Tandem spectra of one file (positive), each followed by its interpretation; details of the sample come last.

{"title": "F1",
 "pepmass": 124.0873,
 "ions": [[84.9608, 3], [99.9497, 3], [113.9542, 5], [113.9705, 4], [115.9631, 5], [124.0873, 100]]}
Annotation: Ion formula probably C6H10N3+. This scan alone may not settle the call. tR 384 s.

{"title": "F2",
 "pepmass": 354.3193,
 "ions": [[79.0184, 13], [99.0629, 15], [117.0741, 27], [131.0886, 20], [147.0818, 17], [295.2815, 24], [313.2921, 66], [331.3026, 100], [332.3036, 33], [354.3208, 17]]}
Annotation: By mass alone: 79.0184 C5H3O+. Formula: undetermined. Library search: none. tR 370 s.

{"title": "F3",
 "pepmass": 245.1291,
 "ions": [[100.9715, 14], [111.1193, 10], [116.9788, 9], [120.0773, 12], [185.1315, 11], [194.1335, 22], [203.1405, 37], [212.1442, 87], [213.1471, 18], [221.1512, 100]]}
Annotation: Ion formula probably C14H17N2O2+. This scan alone may not settle the call. Much of the strong signal is not assigned to this ion. tR 389 s.

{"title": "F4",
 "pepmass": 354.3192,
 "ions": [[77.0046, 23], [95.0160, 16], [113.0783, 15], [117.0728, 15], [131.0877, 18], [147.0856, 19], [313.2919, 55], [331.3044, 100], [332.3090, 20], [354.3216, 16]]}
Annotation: Formula: undetermined. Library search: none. tR 386 s.

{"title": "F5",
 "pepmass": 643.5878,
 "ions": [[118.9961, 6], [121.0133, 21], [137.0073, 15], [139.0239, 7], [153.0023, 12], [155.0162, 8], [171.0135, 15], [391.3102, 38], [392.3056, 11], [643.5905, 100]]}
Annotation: Ion formula probably C39H79O6+. tR 386 s.

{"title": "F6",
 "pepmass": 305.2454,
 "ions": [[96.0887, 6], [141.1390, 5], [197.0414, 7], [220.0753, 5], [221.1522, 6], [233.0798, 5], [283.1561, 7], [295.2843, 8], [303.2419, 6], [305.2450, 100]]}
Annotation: Ion formula C18H34NaO2+; adduct and structure open. This ion alone may not settle the call. tR 382 s.

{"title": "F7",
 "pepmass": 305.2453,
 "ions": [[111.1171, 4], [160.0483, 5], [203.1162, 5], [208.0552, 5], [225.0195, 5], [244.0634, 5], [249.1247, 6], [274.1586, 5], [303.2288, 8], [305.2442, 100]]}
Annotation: Ion formula C18H34NaO2+; adduct and structure open. This ion alone may not settle the call. tR 378 s.

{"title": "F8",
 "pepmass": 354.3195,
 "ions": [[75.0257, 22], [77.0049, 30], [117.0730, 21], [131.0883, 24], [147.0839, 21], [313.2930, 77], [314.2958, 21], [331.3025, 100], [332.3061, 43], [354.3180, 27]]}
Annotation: Formula: undetermined. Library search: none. tR 383 s.

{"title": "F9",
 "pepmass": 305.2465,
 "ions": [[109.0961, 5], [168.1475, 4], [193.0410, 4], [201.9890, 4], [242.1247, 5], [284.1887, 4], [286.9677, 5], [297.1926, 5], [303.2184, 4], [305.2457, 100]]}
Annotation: Ion formula probably C18H34NaO2+. This ion alone may not settle the call. tR 379 s.

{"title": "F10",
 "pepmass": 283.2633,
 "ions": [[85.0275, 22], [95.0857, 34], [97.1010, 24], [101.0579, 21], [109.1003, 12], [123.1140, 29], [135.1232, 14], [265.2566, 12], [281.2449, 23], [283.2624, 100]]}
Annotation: Ion formula C18H35O2+; adduct and structure open. tR 385 s.

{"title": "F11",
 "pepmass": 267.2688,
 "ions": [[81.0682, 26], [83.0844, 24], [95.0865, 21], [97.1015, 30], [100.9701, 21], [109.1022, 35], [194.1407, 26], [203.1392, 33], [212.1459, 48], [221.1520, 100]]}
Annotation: Ion formula probably C18H35O+. Much of the strong signal is not assigned to this ion. tR 372 s.

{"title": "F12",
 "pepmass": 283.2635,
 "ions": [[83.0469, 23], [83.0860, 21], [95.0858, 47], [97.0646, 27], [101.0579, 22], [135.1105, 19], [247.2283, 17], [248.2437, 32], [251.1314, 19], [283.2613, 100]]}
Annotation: Ion formula C18H35O2+; adduct and structure open. tR 381 s.

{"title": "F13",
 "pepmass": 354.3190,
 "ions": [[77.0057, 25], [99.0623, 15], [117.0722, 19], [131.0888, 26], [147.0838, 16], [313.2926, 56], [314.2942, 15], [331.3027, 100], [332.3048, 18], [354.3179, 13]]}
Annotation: Formula: undetermined. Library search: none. tR 388 s.

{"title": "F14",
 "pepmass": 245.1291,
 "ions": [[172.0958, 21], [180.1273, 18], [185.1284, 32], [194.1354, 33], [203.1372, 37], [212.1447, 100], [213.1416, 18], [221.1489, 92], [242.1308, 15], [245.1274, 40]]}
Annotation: Ion formula probably C14H17N2O2+. This scan alone may not settle the call. Much of the strong signal is not assigned to this ion. tR 375 s.

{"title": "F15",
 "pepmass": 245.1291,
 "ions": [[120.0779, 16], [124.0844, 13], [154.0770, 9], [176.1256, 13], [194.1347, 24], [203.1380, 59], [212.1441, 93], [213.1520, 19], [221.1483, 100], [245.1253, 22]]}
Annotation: Ion formula C14H17N2O2+; adduct and structure open. This scan alone may not settle the call. Much of the strong signal is not assigned to this ion. tR 388 s.

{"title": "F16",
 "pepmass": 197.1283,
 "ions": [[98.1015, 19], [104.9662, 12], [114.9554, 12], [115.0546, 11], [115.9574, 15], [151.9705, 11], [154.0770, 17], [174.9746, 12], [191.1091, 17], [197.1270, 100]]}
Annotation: Ion formula probably C10H17N2O2+. This scan alone may not settle the call. tR 372 s.

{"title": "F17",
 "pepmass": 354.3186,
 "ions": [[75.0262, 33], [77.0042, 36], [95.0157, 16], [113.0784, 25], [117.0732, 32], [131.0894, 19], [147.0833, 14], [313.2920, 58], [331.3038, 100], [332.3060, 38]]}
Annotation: Formula: undetermined. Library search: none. tR 382 s.

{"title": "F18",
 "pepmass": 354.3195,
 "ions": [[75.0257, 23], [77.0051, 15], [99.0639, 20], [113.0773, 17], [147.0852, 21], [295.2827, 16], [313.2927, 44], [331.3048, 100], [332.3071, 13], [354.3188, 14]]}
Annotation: Formula: undetermined. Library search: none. tR 370 s.

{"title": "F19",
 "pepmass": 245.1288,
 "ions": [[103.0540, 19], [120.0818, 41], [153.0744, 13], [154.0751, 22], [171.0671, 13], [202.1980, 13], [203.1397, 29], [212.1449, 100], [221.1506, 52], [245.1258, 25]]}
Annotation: Ion formula probably C14H17N2O2+. Much of the strong signal is not assigned to this ion. tR 373 s.

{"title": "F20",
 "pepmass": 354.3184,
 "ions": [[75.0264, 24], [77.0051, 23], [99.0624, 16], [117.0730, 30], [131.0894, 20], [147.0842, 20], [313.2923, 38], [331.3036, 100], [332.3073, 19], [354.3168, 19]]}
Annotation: Formula: undetermined. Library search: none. tR 377 s.

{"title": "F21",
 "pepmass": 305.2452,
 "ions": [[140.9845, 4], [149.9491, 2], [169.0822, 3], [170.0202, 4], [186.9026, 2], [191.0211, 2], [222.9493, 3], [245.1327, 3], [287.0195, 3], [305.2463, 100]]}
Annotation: Ion formula C18H34NaO2+; adduct and structure open. This ion alone may not settle the call. tR 380 s.

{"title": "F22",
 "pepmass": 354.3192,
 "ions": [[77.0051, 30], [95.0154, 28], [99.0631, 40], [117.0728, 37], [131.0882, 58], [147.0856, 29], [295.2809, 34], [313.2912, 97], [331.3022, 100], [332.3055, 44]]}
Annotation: Formula: undetermined. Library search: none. tR 371 s.

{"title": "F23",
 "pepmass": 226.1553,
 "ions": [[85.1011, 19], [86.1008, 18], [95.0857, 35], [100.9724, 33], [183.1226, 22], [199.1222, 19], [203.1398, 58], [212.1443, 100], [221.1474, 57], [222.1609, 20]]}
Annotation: By mass alone: 95.0857 C7H11+, 85.1011 C6H13+. Formula: undetermined. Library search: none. tR 369 s.

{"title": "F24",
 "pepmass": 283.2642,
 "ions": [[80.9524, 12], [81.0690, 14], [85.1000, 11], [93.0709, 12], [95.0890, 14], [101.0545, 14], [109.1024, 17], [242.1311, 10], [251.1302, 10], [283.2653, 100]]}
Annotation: By mass alone: 85.1000 C6H13+. Formula: undetermined. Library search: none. tR 387 s.

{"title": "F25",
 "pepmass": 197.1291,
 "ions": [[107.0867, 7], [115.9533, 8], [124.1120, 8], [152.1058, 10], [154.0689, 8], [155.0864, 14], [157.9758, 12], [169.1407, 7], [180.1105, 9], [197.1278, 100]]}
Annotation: Ion formula probably C10H17N2O2+. This scan alone may not settle the call. tR 374 s.

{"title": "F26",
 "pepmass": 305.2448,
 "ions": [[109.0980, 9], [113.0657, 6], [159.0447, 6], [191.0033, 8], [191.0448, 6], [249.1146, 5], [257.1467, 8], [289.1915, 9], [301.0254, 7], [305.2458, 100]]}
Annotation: Ion formula probably C18H34NaO2+. This ion alone may not settle the call. tR 374 s.

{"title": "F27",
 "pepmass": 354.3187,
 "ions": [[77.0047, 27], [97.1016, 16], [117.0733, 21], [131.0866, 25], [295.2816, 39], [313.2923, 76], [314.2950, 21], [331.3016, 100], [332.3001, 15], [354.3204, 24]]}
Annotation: By mass alone: 97.1016 C7H13+. Formula: undetermined. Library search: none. tR 378 s.

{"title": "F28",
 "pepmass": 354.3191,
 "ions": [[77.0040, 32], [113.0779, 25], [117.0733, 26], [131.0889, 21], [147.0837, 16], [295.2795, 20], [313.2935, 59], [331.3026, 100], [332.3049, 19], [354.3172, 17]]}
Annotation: Formula: undetermined. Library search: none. tR 381 s.

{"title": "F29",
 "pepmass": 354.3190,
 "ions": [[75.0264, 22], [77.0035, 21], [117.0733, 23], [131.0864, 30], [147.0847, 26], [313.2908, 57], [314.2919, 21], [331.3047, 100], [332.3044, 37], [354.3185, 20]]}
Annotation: By mass alone: 131.0864 C10H11+. Formula: undetermined. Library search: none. tR 389 s.

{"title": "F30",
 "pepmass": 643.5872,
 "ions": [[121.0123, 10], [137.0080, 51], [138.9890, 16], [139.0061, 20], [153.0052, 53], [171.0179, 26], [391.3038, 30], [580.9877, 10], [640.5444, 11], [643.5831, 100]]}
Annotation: Formula: undetermined. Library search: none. tR 378 s.

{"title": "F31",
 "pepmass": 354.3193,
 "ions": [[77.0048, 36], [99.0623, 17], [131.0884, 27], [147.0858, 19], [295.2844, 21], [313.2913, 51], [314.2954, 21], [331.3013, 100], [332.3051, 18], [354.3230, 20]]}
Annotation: Formula: undetermined. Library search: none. tR 385 s.

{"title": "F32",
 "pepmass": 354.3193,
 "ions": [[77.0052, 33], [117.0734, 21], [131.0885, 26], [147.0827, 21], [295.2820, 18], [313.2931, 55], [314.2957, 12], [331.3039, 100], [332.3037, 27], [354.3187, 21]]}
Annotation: Formula: undetermined. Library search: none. tR 388 s.

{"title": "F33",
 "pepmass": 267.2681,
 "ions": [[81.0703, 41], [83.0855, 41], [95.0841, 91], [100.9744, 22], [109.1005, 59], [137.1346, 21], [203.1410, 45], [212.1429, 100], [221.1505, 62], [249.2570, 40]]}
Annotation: Ion formula C18H35O+; adduct and structure open. Much of the strong signal is not assigned to this ion. tR 374 s.

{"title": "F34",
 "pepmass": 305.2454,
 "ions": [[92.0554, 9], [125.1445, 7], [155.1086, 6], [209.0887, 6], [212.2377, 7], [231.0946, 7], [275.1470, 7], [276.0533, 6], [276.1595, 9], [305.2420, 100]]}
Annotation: Ion formula C18H34NaO2+; adduct and structure open. This ion alone may not settle the call. tR 377 s.

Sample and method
Instrument: maXis
Study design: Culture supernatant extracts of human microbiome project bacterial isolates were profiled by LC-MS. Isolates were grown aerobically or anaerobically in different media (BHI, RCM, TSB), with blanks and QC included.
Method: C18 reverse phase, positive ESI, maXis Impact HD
Run type: blank
Dataset: HMP cultures full set
Tags: bacteria, cultures, gut
MassIVE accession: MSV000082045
